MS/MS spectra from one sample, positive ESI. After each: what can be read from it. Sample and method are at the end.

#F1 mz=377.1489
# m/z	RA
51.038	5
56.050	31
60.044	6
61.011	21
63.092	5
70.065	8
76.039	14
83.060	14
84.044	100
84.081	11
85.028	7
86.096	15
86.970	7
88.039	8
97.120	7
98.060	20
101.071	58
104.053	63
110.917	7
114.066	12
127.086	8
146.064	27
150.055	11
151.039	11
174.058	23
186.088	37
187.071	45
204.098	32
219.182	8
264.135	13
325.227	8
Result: Ion C14H25N4O6S+, likely [M+H]+ of C14H24N4O6S; structure open. Confidence 0.79. tR 174 s.
Fragment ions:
56.050 C3H6N+
60.044 C2H6NO+
61.011 C2H5S+
70.065 C4H8N+
76.039 C2H6NO2+
83.060 C4H7N2+
84.044 C4H6NO+
84.081 C5H10N+
85.028 C4H5O2+
86.096 C5H12N+
88.039 C3H6NO2+
98.060 C5H8NO+
101.071 C4H9N2O+
104.053 C4H10NS+
114.066 C4H8N3O+
127.086 C6H11N2O+
146.064 C6H12NOS+
150.055 C8H8NO2+
151.039 C8H7O3+
174.058 C7H12NO2S+
186.088 C7H12N3O3+
187.071 C7H11N2O4+
204.098 C7H14N3O4+
Ranked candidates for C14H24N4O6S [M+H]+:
CSCCC(NC(C)=O)C(=O)NC(CCC(N)=O)C(=O)NCC(=O)O (in silico) (0.04)
CSCCC(NC(C)=O)C(=O)NC(C)C(=O)NCC(=O)NCC(=O)O (0.04)
CSCCC(NC(C)=O)C(=O)NCC(=O)NC(CCC(N)=O)C(=O)O (in silico) (0.03)
other (0.89)

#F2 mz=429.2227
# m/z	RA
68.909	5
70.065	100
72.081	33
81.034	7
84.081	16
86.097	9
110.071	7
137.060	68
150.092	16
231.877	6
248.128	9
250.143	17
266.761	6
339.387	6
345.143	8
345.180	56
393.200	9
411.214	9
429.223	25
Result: Ion C20H33N2O8+, likely [M+H]+ of C20H32N2O8; structure open. Likely class: Phenols. Confidence 0.90. tR 182 s.
Fragment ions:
70.065 C4H8N+
72.081 C4H10N+
81.034 C5H5O+
84.081 C5H10N+
86.097 C5H12N+
137.060 C8H9O2+
150.092 C9H12NO+
248.128 C14H18NO3+
250.143 C14H20NO3+
345.143 C18H21N2O5+
345.180 C19H25N2O4+
393.200 C20H29N2O6+
429.223 precursor
Ranked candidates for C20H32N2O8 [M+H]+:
COc1cc(CCC(=O)NCCCCNCC(=O)C(O)C(O)C(O)CO)ccc1O (in silico) (0.22)
other (0.78)

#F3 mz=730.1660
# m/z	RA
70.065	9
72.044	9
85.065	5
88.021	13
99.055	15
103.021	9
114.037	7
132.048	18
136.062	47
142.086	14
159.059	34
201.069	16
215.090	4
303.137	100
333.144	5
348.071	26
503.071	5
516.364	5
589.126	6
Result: [M+H]+ of C23H37N7O14P2S, probably 3'-dephospho-acetyl-coenzyme A, CC(=O)SCCNC(=O)CCNC(=O)C(O)C(C)(C)COP(=O)(O)OP(=O)(O)OCC1OC(n2cnc3c(N)ncnc32)C(O)C1O. Likely class: Fatty Acyls. Confidence 0.71. tR 193 s.
Fragment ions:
70.065 C4H8N+
72.044 C3H6NO+
85.065 C5H9O+
88.021 C3H6NS+
99.055 C4H7N2O+
103.021 C4H7OS+ from *CCSC(C)=O
114.037 C5H8NS+
132.048 C5H10NOS+
136.062 C5H6N5+ protonated adenine
159.059 C6H11N2OS+
Ranked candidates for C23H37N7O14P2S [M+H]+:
3'-dephospho-acetyl-coenzyme A, CC(=O)SCCNC(=O)CCNC(=O)C(O)C(C)(C)COP(=O)(O)OP(=O)(O)OCC1OC(n2cnc3c(N)ncnc32)C(O)C1O (0.71)
other (0.29)

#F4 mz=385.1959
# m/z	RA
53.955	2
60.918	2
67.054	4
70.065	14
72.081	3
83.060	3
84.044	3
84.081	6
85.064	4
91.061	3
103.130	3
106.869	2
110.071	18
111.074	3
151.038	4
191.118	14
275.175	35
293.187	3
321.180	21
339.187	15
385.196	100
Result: Tentative composition C18H29N2O7+. Confidence 0.53. tR 199 s.
Fragment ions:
67.054 C5H7+
70.065 C4H8N+
72.081 C4H10N+
83.060 C4H7N2+
84.044 C4H6NO+
84.081 C5H10N+
85.064 C5H9O+
151.038 C8H7O3+
191.118 C11H15N2O+
275.175 C16H23N2O2+
321.180 C17H25N2O4+
385.196 precursor

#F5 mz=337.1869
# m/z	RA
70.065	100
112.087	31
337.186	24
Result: Tentative composition C16H25N4O4+. Another ion of the same compound would help confirm this. Confidence 0.72. tR 215 s.
Fragment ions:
70.065 C4H8N+
112.087 C5H10N3+
337.186 precursor

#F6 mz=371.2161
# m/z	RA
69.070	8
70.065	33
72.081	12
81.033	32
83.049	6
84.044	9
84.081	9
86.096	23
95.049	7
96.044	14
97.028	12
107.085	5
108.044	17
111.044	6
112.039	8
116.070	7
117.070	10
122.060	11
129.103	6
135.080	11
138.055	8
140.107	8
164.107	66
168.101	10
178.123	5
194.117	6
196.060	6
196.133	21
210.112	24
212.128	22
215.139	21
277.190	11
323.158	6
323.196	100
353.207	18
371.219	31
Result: Tentative composition C18H31N2O6+. Confidence 0.78. tR 217 s.
Fragment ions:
69.070 C5H9+
70.065 C4H8N+
72.081 C4H10N+
81.033 C5H5O+
83.049 C5H7O+
84.044 C4H6NO+
84.081 C5H10N+
86.096 C5H12N+
95.049 C6H7O+
96.044 C5H6NO+
97.028 C5H5O2+
107.085 C8H11+
108.044 C6H6NO+
111.044 C6H7O2+
112.039 C5H6NO2+
116.070 C5H10NO2+
117.070 C9H9+
122.060 C7H8NO+
129.103 C6H13N2O+
135.080 C9H11O+
138.055 C7H8NO2+
140.107 C8H14NO+
164.107 C10H14NO+
168.101 C9H14NO2+
178.123 C11H16NO+
194.117 C11H16NO2+
196.060 C9H10NO4+
196.133 C11H18NO2+
210.112 C11H16NO3+
212.128 C11H18NO3+
215.139 C10H19N2O3+
277.190 C16H25N2O2+
323.196 C17H27N2O4+
353.207 C18H29N2O5+
371.219 precursor

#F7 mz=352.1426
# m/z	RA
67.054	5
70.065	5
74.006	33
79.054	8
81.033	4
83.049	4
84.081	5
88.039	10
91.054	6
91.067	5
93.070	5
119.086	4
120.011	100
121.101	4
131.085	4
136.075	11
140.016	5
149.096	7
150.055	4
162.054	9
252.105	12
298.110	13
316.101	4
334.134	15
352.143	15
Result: Ion C14H26NO7S+, likely [M+H]+ of C14H25NO7S; structure open. Likely class: Carboxylic acids and derivatives. Confidence 0.88. tR 222 s.
Fragment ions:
67.054 C5H7+
70.065 C4H8N+
74.006 C2H4NS+
79.054 C6H7+
81.033 C5H5O+
83.049 C5H7O+
84.081 C5H10N+
88.039 C3H6NO2+
91.054 C7H7+
93.070 C7H9+
119.086 C9H11+
120.011 C3H6NO2S+
121.101 C9H13+
131.085 C10H11+
136.075 C8H10NO+
140.016 C6H6NOS+
149.096 C10H13O+
150.055 C8H8NO2+
162.054 C9H8NO2+
252.105 C13H18NO2S+
298.110 C14H20NO4S+
352.143 precursor
Ranked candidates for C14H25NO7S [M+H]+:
NC(CSC(CCCCCCCC(=O)O)C(O)C(=O)O)C(=O)O (in silico) (0.08)
NC(CSC(C(=O)O)C(O)CCCCCCCC(=O)O)C(=O)O (in silico) (0.03)
other (0.89)

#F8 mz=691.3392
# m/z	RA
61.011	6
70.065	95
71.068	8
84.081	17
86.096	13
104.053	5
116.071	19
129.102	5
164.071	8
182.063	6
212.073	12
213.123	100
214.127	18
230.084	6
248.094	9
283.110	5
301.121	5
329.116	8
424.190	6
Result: Ion C30H52N5O11S+, likely [M+H]+ of C30H51N5O11S; structure open. The selected precursor is its M+1 isotope peak. Confidence 0.73. tR 236 s.

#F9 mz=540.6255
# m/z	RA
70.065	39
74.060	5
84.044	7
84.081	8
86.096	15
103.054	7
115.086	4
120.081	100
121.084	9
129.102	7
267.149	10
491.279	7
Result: Small ions: 129.102 C6H13N2O+, 120.081 C8H10N+, 103.054 C8H7+, 86.096 C5H12N+, 84.081 C5H10N+, 84.044 C4H6NO+, 70.065 C4H8N+. Often a marker: 120.081 (phenylalanine immonium), 86.096 (leucine or isoleucine immonium), 70.065 (proline immonium); isomers are possible. tR 241 s.

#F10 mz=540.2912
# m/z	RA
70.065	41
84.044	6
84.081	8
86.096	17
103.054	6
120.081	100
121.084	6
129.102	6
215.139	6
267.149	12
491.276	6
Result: Candidate ion formulas, none certain: C26H42N3O9+ 0.62. If right, neutral C26H41N3O9, [M+H]+. Under C26H42N3O9+: peaks explained: 267.149 C17H19N2O+, 215.139 C10H19N2O3+, 129.102 C6H13N2O+, 120.081 C8H10N+, 103.054 C8H7+, 86.096 C5H12N+, 84.081 C5H10N+, 84.044 C4H6NO+, 70.065 C4H8N+. tR 241 s.

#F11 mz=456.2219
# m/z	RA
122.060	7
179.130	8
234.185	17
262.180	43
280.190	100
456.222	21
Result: Tentative composition C22H34NO9+. Another ion of the same compound would help confirm this. Confidence 0.64. tR 246 s.
Fragment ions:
122.060 C7H8NO+
234.185 C15H24NO+
262.180 C16H24NO2+
280.190 C16H26NO3+
456.222 precursor

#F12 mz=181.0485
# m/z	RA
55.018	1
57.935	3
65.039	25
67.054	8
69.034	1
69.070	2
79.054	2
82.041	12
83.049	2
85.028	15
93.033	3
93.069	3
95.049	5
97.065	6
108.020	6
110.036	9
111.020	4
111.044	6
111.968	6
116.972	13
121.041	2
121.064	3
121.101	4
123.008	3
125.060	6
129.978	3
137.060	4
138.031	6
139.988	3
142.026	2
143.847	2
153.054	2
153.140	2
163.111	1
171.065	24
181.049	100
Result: [M+H-H2O]+ of C9H10O5, probably Syringic acid, COc1cc(C(=O)O)cc(OC)c1O. Likely class: Benzene and substituted derivatives. Confidence 0.72. tR 247 s.
Fragment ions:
55.018 C3H3O+
65.039 C5H5+
67.054 C5H7+
69.034 C4H5O+
79.054 C6H7+
83.049 C5H7O+
85.028 C4H5O2+
93.033 C6H5O+
93.069 C7H9+
95.049 C6H7O+
97.065 C6H9O+
108.020 C6H4O2+•
110.036 C6H6O2+•
111.044 C6H7O2+
125.060 C7H9O2+
137.060 C8H9O2+
138.031 C7H6O3+•
153.054 C8H9O3+
181.049 precursor
Ranked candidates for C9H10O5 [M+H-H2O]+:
Syringic acid, COc1cc(C(=O)O)cc(OC)c1O (0.72)
3-Hydroxy-4,5-dimethoxybenzoic acid, COc1cc(C(=O)O)cc(O)c1OC (0.05)
other (0.23)

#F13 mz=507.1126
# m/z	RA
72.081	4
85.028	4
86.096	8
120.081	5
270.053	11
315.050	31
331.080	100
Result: Tentatively COc1cc(-c2cc(=O)c3c(O)cc(OC4OC(C(=O)O)C(O)C(O)C4O)cc3o2)cc(O)c1OC or a related isomer (C23H22O13, [M+H]+). Likely class: Flavonoids. Confidence 0.51. tR 265 s.
Fragment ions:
85.028 C4H5O2+
270.053 C15H10O5+•
315.050 C16H11O7+
331.080 C17H15O7+
Ranked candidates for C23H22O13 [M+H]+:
7-GlcA tricin, COc1cc(-c2cc(=O)c3c(O)cc(OC4OC(C(=O)O)C(O)C(O)C4O)cc3o2)cc(OC)c1O (0.19)
COc1cc(-c2cc(=O)c3c(O)cc(OC4OC(C(=O)O)C(O)C(O)C4O)cc3o2)cc(O)c1OC (0.04)
other (0.77)

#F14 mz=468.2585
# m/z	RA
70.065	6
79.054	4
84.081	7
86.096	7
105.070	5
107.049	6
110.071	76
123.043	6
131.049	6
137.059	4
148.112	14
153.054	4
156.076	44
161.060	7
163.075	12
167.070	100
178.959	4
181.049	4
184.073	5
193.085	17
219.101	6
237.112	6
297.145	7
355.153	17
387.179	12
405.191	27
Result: Small ions: 156.076 C6H10N3O2+, 148.112 C10H14N+, 110.071 C5H8N3+, 107.049 C7H7O+, 105.070 C8H9+, 86.096 C5H12N+, 84.081 C5H10N+, 70.065 C4H8N+. Often a marker: 110.071 (histidine immonium); isomers are possible. tR 268 s.

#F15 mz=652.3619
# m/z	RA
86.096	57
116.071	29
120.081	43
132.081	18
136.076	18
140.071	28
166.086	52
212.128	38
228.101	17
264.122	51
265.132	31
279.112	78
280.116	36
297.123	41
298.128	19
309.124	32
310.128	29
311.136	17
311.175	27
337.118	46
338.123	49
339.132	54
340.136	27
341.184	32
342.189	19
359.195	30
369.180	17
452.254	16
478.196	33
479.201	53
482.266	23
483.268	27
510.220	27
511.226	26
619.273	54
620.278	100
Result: Small ions: 166.086 C9H12NO2+, 140.071 C7H10NO2+, 136.076 C8H10NO+, 132.081 C9H10N+, 120.081 C8H10N+, 116.071 C5H10NO2+, 86.096 C5H12N+. Often a marker: 136.076 (tyrosine immonium), 120.081 (phenylalanine immonium), 86.096 (leucine or isoleucine immonium); isomers are possible. tR 277 s.

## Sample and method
Species: Mus musculus
Mass spectrometer: Q Exactive
Run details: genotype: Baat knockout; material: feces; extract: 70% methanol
Study: BAAT knockout mouse metabolome
